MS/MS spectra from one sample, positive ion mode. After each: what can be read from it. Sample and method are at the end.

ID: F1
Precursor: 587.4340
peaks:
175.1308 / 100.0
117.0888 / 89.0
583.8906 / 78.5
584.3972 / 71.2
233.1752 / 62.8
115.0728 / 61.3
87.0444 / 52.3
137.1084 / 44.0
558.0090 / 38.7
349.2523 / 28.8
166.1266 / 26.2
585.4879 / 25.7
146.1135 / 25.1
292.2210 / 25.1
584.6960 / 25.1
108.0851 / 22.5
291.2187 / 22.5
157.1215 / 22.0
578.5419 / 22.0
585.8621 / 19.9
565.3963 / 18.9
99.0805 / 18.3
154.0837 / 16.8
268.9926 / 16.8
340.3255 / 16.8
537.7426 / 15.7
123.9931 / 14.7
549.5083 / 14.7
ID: Best ion formula, uncertain: C36H59O6+. A better scan would help confirm this. It comes off at 555 s.

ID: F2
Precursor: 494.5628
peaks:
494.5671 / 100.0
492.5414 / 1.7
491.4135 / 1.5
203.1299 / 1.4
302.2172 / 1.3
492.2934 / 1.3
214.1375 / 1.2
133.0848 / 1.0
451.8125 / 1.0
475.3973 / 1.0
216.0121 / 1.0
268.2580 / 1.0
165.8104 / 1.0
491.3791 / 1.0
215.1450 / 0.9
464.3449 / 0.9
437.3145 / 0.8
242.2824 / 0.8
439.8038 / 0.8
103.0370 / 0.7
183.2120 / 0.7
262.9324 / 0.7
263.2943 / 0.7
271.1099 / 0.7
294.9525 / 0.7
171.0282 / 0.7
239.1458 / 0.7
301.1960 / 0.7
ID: Best ion formula, uncertain: C34H72N+. A better scan would help confirm this. It comes off at 588 s.

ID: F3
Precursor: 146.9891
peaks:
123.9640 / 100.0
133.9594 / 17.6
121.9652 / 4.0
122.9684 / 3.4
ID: Likely inorganic or metal-containing ion. Confidence 0.80. It comes off at 601 s.

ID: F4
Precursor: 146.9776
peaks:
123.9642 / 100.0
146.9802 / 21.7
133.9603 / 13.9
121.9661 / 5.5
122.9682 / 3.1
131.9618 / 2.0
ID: Likely inorganic or metal-containing ion. Confidence 0.80. It comes off at 604 s.

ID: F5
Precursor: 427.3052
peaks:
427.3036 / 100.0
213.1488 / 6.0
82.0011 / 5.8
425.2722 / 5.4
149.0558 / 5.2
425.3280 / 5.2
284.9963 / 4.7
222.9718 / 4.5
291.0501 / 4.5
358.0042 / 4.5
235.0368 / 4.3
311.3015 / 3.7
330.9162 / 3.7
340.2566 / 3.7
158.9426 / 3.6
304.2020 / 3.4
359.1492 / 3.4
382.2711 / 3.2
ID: Best ion formula, uncertain: C25H39N4O2+. A better scan would help confirm this. It comes off at 591 s.

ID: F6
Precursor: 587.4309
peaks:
175.1322 / 100.0 C9H19O3+
117.0904 / 85.9 C6H13O2+
233.1758 / 68.6 C12H25O4+
558.0200 / 45.2
146.1142 / 41.5
108.0867 / 24.4
585.4194 / 19.9
101.0938 / 15.1
425.3151 / 13.1
115.0761 / 11.3 C6H11O2+
224.1724 / 11.1
349.2728 / 10.6 C22H37O3+
583.9089 / 10.3
118.0894 / 9.5
349.9615 / 9.5
137.1055 / 9.3
195.1502 / 8.8
291.2138 / 8.8
259.8520 / 8.5
585.0264 / 8.5
87.0461 / 8.3
240.1612 / 8.3
476.0238 / 8.3
207.1254 / 8.0
216.1741 / 8.0
236.1784 / 8.0
290.2275 / 8.0
410.2842 / 8.0
ID: Best ion formula, uncertain: C36H59O6+. A better scan would help confirm this. Confidence 0.77. It comes off at 554 s.

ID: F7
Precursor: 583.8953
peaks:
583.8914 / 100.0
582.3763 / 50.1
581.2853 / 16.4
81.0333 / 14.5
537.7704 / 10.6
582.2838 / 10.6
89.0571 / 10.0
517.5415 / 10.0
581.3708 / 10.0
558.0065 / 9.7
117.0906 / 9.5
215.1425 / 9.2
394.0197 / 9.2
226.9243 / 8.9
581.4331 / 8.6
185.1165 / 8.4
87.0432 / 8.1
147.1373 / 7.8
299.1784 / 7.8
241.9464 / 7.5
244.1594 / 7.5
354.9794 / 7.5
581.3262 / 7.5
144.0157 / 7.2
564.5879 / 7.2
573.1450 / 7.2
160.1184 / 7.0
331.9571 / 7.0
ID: Low-mass fragments fit 147.1373 C8H19O2+, 87.0432 C4H7O2+. It comes off at 579 s.

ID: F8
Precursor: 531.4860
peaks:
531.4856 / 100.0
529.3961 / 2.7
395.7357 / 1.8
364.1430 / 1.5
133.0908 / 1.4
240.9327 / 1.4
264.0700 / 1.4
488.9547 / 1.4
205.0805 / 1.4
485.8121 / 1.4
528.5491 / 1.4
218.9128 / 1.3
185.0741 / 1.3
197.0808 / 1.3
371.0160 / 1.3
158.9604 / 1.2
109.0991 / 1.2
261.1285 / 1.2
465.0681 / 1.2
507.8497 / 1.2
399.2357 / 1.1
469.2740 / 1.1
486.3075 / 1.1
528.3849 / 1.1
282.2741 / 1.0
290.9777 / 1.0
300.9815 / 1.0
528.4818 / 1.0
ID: Best ion formula, uncertain: C32H64N2NaO2+. Another ion of the same compound would help confirm this. It comes off at 584 s.

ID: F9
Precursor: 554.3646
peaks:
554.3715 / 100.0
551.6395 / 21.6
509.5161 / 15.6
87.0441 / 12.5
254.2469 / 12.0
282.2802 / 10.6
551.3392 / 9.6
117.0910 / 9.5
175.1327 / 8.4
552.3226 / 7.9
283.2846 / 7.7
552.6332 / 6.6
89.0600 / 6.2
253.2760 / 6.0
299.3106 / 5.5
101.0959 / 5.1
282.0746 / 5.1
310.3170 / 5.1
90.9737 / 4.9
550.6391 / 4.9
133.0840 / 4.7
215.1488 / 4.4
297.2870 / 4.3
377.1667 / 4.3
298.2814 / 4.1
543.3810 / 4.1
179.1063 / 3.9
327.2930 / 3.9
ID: Low-mass fragments fit 117.0910 C6H13O2+, 89.0600 C4H9O2+, 87.0441 C4H7O2+. It comes off at 584 s.

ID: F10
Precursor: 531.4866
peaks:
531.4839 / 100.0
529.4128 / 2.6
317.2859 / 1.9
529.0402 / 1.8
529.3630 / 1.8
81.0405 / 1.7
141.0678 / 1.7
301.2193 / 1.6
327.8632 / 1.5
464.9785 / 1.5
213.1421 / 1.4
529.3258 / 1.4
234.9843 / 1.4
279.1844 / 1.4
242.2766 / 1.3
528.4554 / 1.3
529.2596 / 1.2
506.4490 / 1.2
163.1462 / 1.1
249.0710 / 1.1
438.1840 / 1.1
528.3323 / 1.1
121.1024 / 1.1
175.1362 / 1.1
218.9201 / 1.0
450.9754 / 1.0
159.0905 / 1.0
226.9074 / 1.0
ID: Ion formula C32H64N2NaO2+; adduct and structure open. Another ion of the same compound would help confirm this. It comes off at 582 s.

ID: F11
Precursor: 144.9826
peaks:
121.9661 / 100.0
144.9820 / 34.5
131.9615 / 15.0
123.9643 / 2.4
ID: Likely inorganic or metal-containing ion. Confidence 0.80. It comes off at 577 s.

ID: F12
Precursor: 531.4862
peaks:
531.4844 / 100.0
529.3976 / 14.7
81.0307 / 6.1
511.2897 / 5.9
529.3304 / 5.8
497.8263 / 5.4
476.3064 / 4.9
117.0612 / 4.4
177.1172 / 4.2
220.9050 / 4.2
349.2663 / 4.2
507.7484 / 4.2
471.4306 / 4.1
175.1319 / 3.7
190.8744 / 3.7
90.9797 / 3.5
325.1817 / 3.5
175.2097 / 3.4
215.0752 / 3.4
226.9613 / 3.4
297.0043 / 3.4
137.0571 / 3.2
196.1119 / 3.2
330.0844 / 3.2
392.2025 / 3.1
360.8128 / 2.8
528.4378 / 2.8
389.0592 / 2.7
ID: Ion formula C32H64N2NaO2+; adduct and structure open. Another ion of the same compound would help confirm this. It comes off at 581 s.

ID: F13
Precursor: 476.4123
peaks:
431.3501 / 100.0 C28H47O3+ (loss of C2H7N)
432.3552 / 53.6
167.0703 / 42.6 C9H11O3+
189.0945 / 13.2
474.3442 / 12.9
165.0519 / 12.8
473.3467 / 12.1
193.0820 / 11.5
165.0919 / 10.2
172.0177 / 8.1
207.1031 / 7.7
217.1169 / 7.7
151.0762 / 7.0
161.0623 / 6.6
433.3502 / 6.5
171.0151 / 6.3
179.0697 / 6.0 C10H11O3+
191.1056 / 5.5 C12H15O2+
113.1438 / 5.2
135.0863 / 5.1
419.2586 / 5.1
143.1032 / 4.7
221.1178 / 4.7 C13H17O3+
474.2630 / 4.7
87.0474 / 4.3
131.0832 / 4.1
205.1223 / 4.1 C13H17O2+
99.0830 / 4.0
ID: Best ion formula, uncertain: C30H54NO3+. A better scan would help confirm this. Confidence 0.80. It comes off at 554 s.

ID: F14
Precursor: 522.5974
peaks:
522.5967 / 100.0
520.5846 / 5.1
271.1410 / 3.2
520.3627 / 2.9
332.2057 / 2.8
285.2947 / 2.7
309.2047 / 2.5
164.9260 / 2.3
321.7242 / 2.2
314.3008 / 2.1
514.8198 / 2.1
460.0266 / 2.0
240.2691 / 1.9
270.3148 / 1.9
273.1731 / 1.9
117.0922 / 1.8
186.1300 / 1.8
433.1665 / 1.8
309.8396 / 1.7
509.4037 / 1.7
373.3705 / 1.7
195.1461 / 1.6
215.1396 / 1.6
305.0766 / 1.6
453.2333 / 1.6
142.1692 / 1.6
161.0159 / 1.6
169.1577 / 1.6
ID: Ion formula C36H76N+; adduct and structure open. It comes off at 588 s.

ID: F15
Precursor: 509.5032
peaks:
254.2482 / 100.0 C16H32NO+
509.5022 / 78.2 C32H65N2O2+ precursor
282.2791 / 61.4 C18H36NO+
299.3105 / 30.0
281.2955 / 26.8 C18H37N2+
226.2157 / 22.4 C14H28NO+
253.2639 / 18.4 C16H33N2+
255.2507 / 17.4
283.2833 / 16.5
271.2714 / 15.3
507.3246 / 13.0
243.2446 / 11.5
310.3100 / 11.0 C20H40NO+
117.0921 / 9.9
89.0614 / 9.6
133.0880 / 7.8
367.1824 / 6.9
506.4329 / 6.7
107.9719 / 6.4
225.2266 / 6.1
465.3779 / 5.7
277.0984 / 5.6
284.2871 / 5.6
95.0880 / 5.2
179.1899 / 5.1
239.2339 / 4.9
193.0992 / 4.7
199.1157 / 4.6
ID: Best ion formula, uncertain: C32H65N2O2+. A better scan would help confirm this. Confidence 0.78. It comes off at 584 s.
Possible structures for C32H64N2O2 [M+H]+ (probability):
- N-[2-(tetradecanoylamino)ethyl]hexadecanamide, CCCCCCCCCCCCCCCC(=O)NCCNC(=O)CCCCCCCCCCCCC 11%
- N-[4-(tetradecanoylamino)butyl]tetradecanamide, CCCCCCCCCCCCCC(=O)NCCCCNC(=O)CCCCCCCCCCCCC 3%
- not listed 86%

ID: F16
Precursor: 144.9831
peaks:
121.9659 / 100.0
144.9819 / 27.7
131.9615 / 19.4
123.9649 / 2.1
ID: Likely inorganic or metal-containing ion. Confidence 0.80. It comes off at 583 s.

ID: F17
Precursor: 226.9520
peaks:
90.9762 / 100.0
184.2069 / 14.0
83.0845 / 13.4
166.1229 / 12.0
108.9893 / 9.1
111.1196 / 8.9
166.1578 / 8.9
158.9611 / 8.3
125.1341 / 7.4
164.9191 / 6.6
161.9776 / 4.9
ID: Probably not a sample metabolite as such: salt cluster ion, C3HO4F3Na3+. A better scan would help confirm this. Confidence 0.95. It comes off at 592 s.

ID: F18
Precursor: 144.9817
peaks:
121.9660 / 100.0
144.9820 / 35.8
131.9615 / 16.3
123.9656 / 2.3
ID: Likely inorganic or metal-containing ion. Confidence 0.80. It comes off at 579 s.

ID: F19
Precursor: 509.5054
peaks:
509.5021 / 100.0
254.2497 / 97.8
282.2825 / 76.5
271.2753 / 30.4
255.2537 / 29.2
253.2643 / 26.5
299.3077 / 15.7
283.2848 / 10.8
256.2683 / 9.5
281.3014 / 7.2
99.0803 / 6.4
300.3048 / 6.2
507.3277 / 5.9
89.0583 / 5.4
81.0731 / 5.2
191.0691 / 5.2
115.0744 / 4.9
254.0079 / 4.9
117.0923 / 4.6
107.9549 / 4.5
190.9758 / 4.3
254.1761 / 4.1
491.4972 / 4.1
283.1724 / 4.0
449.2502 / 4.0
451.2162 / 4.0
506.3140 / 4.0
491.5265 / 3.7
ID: Best ion formula, uncertain: C32H65N2O2+. A better scan would help confirm this. It comes off at 582 s.

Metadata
Instrument: maXis
Study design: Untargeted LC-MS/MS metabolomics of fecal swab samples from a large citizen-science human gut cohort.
Sample metadata: run type: blank
Study: AmericanGut3K dataset
MassIVE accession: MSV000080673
